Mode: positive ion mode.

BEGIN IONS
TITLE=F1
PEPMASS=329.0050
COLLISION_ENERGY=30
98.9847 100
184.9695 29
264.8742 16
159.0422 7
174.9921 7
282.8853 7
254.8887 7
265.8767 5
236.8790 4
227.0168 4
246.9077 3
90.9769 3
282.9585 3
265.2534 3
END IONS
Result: Reads as inorganic or metal-containing ion. This scan alone may not settle the call. tR 831 s.

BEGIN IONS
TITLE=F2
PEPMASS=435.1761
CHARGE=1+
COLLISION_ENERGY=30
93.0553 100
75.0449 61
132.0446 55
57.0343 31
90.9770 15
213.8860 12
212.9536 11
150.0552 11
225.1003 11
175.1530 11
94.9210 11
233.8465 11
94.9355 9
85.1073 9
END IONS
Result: Best ion formula, uncertain: C21H27N2O8+. tR 869 s.
Assigned peaks: 57.0343 = C3H5O+ | 75.0449 = C3H7O2+ | 93.0553 = C3H9O3+ | 132.0446 = C8H6NO+ | 150.0552 = C8H8NO2+ | 225.1003 = C11H15NO4+•
Possible structures for C21H26N2O8 [M+H]+ (probability): O=C(Nc1ccc(Cc2ccc(NC(=O)OCC(O)CO)cc2)cc1)OCC(O)CO (in silico), p=0.18 | none of these, p=0.82

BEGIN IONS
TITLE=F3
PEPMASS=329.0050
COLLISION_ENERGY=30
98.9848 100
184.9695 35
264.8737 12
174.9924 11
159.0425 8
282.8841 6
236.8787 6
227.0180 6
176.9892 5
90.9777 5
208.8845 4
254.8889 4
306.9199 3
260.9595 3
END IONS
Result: Reads as inorganic or metal-containing ion. This scan alone may not settle the call. tR 869 s.

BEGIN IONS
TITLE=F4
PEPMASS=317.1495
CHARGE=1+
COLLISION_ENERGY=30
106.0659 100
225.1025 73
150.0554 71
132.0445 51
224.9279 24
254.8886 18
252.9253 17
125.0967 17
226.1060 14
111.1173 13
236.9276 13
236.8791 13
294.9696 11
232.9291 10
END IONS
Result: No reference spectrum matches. Formula candidates: C17H21N2O4+, score 0.91. If right, neutral C17H20N2O4, [M+H]+. Under C17H21N2O4+: fragment formulas: 225.1025 C14H13N2O+, 150.0554 C8H8NO2+, 132.0445 C8H6NO+, 125.0967 C8H13O+, 111.1173 C8H15+, 106.0659 C7H8N+. tR 847 s.

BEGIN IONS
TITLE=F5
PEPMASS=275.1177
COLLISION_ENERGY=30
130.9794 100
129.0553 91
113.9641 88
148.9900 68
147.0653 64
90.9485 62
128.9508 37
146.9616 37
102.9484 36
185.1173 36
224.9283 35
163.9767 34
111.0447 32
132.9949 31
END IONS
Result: Probably not a sample metabolite as such: iron adduct ion, FeC11H25NO3+. tR 867 s.

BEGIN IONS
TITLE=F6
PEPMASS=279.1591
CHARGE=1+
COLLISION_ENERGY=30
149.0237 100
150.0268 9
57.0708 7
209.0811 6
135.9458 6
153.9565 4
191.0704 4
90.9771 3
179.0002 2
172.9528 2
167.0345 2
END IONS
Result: Likely formula C16H22O4 ([M+H]+, ion C16H23O4+). Class: Benzene and substituted derivatives. This scan alone may not settle the call. tR 805 s.
Assigned peaks: 57.0708 = C4H9+ | 149.0237 = C8H5O3+ (loss of C8H18O) | 209.0811 = C11H13O4+ (loss of C5H10)
Possible structures for C16H22O4 [M+H]+ (probability): Dibutyl phthalate, CCCCOC(=O)c1ccccc1C(=O)OCCCC, p=0.30 | Diisobutyl phthalate, CC(C)COC(=O)c1ccccc1C(=O)OCC(C)C, p=0.08 | none of these, p=0.62

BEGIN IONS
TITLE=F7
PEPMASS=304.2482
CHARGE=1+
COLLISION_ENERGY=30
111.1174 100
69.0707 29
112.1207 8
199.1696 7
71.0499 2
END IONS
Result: [M+NH4]+ of C16H30O4, probably 2,2,4-Trimethyl-1,3-pentadienol diisobutyrate, CC(C)C(=O)OCC(C)(C)C(OC(=O)C(C)C)C(C)C. Class: Carboxylic acids and derivatives. tR 850 s.
Assigned peaks: 69.0707 = C5H9+ | 111.1174 = C8H15+ (loss of C8H19NO4) | 199.1696 = C12H23O2+ (loss of C4H11NO2)
Possible structures for C16H30O4 [M+NH4]+ (probability): 2,2,4-Trimethyl-1,3-pentadienol diisobutyrate, CC(C)C(=O)OCC(C)(C)C(OC(=O)C(C)C)C(C)C, p=0.87 | (3-butanoyloxy-2,2,4-trimethylpentyl) butanoate, CCCC(=O)OCC(C)(C)C(OC(=O)CCC)C(C)C, p=0.04 | none of these, p=0.09

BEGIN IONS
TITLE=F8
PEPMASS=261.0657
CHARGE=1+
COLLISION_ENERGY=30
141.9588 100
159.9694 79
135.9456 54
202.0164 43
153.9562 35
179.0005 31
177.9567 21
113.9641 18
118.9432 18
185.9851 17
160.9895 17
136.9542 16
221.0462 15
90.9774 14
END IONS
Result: Probably not a sample metabolite as such: iron adduct ion, FeC9H19NO4+. tR 842 s.

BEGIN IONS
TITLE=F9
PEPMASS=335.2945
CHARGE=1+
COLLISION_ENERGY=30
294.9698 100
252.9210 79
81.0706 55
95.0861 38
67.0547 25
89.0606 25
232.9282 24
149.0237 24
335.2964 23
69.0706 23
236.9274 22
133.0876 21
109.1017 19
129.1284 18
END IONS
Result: The ion is C22H39O2+. This ion alone may not settle the call. Much of the strong signal is not assigned to this ion. The spectrum may be mixed. tR 874 s.

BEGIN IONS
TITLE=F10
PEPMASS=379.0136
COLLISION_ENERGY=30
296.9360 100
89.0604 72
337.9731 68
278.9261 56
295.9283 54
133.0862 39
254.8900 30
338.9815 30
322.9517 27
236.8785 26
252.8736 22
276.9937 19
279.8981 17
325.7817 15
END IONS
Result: Reads as inorganic or metal-containing ion. tR 865 s.

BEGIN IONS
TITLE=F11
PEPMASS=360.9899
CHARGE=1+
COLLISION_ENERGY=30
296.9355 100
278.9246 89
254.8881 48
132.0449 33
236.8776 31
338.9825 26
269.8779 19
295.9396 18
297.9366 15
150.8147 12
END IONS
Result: Reads as inorganic or metal-containing ion. tR 840 s.

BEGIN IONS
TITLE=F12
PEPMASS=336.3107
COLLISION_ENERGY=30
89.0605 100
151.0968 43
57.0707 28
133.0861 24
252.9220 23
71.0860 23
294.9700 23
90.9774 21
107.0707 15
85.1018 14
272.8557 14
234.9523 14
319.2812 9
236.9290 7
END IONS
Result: [M+NH4]+ of C18H38O4; probably Triethylene Glycol Monododecyl Ether, CCCCCCCCCCCCOCCOCCOCCO or a near isomer. Class: Organooxygen compounds. tR 819 s.
Assigned peaks: 57.0707 = C4H9+ | 71.0860 = C5H11+ | 85.1018 = C6H13+ | 107.0707 = C4H11O3+ | 151.0968 = C6H15O4+ (loss of C12H27N)
Possible structures for C18H38O4 [M+NH4]+ (probability): Triethylene Glycol Monododecyl Ether, CCCCCCCCCCCCOCCOCCOCCO, p=0.76 | 2-[2-[2-(10-methylundecoxy)ethoxy]ethoxy]ethanol, CC(C)CCCCCCCCCOCCOCCOCCO, p=0.03 | none of these, p=0.21

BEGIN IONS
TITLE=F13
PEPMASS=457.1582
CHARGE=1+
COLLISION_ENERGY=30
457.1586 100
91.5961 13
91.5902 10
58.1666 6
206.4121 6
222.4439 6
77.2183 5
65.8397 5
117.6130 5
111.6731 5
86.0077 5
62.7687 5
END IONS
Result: The ion is C21H26N2NaO8+. This ion alone may not settle the call. tR 855 s.

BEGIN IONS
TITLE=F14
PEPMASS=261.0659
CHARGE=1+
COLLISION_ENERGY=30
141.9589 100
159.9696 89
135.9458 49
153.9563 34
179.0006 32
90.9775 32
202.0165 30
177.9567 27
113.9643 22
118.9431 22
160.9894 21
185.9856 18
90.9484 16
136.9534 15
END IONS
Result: Probably not a sample metabolite as such: iron adduct ion, FeC9H19NO4+. tR 876 s.

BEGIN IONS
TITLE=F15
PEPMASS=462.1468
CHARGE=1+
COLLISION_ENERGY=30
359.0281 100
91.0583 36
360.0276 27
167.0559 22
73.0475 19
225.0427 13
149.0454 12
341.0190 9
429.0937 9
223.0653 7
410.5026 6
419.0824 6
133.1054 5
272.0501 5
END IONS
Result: Reads as siloxane background ion. tR 860 s.

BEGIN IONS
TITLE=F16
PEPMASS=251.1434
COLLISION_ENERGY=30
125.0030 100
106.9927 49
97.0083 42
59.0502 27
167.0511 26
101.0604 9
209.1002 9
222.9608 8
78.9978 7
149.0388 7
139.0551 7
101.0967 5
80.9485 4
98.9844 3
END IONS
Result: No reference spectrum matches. No confident formula. tR 832 s.

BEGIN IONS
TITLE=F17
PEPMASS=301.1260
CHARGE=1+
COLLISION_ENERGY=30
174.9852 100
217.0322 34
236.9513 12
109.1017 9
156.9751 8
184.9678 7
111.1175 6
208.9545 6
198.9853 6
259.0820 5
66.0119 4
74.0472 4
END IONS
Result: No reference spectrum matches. Formula candidates: C12H22NaO7+, score 0.33; C18H21O2S+, score 0.23. tR 820 s.

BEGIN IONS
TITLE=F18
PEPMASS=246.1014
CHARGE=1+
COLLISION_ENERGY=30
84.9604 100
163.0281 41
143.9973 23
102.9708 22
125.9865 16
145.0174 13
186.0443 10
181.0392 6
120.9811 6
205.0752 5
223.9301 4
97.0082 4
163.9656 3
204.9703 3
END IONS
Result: Probably not a sample metabolite as such: calcium adduct ion, CaC9H20NO4+. tR 806 s.

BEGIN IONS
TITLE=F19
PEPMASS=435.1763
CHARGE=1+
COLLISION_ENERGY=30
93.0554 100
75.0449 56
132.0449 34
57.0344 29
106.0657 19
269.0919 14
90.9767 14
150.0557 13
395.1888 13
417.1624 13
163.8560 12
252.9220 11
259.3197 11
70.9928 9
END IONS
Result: Best ion formula, uncertain: C21H27N2O8+. tR 833 s.
Assigned peaks: 57.0344 = C3H5O+ | 75.0449 = C3H7O2+ | 93.0554 = C3H9O3+ | 106.0657 = C7H8N+ | 132.0449 = C8H6NO+ | 150.0557 = C8H8NO2+ | 269.0919 = C15H13N2O3+ (loss of C6H14O5)
Possible structures for C21H26N2O8 [M+H]+ (probability): O=C(Nc1ccc(Cc2ccc(NC(=O)OCC(O)CO)cc2)cc1)OCC(O)CO (in silico), p=0.18 | none of these, p=0.82

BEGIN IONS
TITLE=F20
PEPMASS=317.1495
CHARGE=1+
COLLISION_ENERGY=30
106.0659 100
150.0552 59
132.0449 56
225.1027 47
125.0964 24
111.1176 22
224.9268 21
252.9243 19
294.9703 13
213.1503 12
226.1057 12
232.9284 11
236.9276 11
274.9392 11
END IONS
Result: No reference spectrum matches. Formula candidates: C17H21N2O4+, score 0.82. If right, neutral C17H20N2O4, [M+H]+. Under C17H21N2O4+: fragments: 225.1027 C14H13N2O+, 150.0552 C8H8NO2+, 132.0449 C8H6NO+, 125.0964 C8H13O+, 111.1176 C8H15+, 106.0659 C7H8N+. tR 808 s.

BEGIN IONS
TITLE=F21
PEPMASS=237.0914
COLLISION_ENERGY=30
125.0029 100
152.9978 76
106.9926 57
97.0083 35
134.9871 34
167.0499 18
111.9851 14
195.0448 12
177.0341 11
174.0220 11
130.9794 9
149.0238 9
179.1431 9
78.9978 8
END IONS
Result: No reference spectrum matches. No confident formula. Precursor loses C3H6 to 195.0448. tR 840 s.

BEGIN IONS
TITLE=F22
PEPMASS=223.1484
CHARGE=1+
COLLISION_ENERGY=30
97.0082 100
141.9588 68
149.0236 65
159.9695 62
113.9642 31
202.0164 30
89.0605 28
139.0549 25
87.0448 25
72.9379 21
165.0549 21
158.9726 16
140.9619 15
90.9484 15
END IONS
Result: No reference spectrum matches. No confident formula. tR 843 s.

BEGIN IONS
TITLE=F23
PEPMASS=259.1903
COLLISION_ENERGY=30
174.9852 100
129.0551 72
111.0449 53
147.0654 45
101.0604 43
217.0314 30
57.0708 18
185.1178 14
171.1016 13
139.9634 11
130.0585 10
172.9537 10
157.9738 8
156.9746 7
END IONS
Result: [M+H]+ of C14H26O4; best candidate, uncertain: dibutyladipate, CCCCOC(=O)CCCCC(=O)OCCCC. Class: Fatty Acyls. tR 814 s.
Assigned peaks: 57.0708 = C4H9+ | 101.0604 = C5H9O2+ (loss of C9H18O2) | 111.0449 = C6H7O2+ (loss of C8H20O2) | 129.0551 = C6H9O3+ (loss of C8H18O) | 147.0654 = C6H11O4+ (loss of C8H16) | 171.1016 = C9H15O3+ (loss of C5H12O) | 185.1178 = C10H17O3+ (loss of C4H10O)
Possible structures for C14H26O4 [M+H]+ (probability): dibutyladipate, CCCCOC(=O)CCCCC(=O)OCCCC, p=0.54 | Diisobutyl adipate, CC(C)COC(=O)CCCCC(=O)OCC(C)C, p=0.19 | none of these, p=0.27

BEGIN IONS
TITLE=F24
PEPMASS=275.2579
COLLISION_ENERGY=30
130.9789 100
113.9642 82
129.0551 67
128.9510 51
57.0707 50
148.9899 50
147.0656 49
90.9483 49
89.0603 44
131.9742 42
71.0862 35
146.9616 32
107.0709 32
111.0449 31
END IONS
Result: Best ion formula, uncertain: C16H35O3+. Much of the strong signal is not assigned to this ion. The spectrum may be mixed. tR 827 s.

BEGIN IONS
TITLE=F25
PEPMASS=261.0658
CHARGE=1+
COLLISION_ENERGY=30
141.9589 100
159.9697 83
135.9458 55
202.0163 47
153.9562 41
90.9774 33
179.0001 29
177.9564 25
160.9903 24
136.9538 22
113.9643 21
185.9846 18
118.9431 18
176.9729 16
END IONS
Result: Probably not a sample metabolite as such: iron adduct ion, FeC9H19NO4+. tR 807 s.

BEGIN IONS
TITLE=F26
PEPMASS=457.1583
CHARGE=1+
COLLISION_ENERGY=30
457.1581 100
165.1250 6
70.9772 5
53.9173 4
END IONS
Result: The ion is C21H26N2NaO8+. This ion alone may not settle the call. tR 821 s.

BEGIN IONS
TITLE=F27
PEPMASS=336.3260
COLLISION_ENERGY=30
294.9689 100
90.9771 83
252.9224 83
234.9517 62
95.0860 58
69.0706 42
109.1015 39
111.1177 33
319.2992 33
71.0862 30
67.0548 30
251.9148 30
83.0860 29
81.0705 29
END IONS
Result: Best ion formula, uncertain: C22H42NO+. Much of the strong signal is not assigned to this ion. tR 808 s.

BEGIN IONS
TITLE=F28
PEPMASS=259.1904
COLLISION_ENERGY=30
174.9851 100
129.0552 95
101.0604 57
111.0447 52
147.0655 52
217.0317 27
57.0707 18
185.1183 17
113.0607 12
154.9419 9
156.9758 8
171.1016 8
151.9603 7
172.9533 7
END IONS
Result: [M+H]+ of C14H26O4; best candidate, uncertain: dibutyladipate, CCCCOC(=O)CCCCC(=O)OCCCC. Class: Fatty Acyls. tR 865 s.
Assigned peaks: 57.0707 = C4H9+ | 101.0604 = C5H9O2+ (loss of C9H18O2) | 111.0447 = C6H7O2+ (loss of C8H20O2) | 113.0607 = C6H9O2+ (loss of C8H18O2) | 129.0552 = C6H9O3+ (loss of C8H18O) | 147.0655 = C6H11O4+ (loss of C8H16) | 171.1016 = C9H15O3+ (loss of C5H12O) | 185.1183 = C10H17O3+ (loss of C4H10O)
Possible structures for C14H26O4 [M+H]+ (probability): dibutyladipate, CCCCOC(=O)CCCCC(=O)OCCCC, p=0.54 | Diisobutyl adipate, CC(C)COC(=O)CCCCC(=O)OCC(C)C, p=0.19 | none of these, p=0.27

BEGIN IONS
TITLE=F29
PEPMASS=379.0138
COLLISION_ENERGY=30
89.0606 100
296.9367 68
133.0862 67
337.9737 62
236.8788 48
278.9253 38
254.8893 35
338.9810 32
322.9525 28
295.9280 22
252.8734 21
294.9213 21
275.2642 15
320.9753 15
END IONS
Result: Reads as inorganic or metal-containing ion. tR 809 s.

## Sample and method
Source given for the study: Reticulitermes speratus
Acquired on: Q Exactive
Run details: isolate: PKMC_MT548; sex: male; organism: Reticulitermes speratus; tissue: Primary king midgut content
Repository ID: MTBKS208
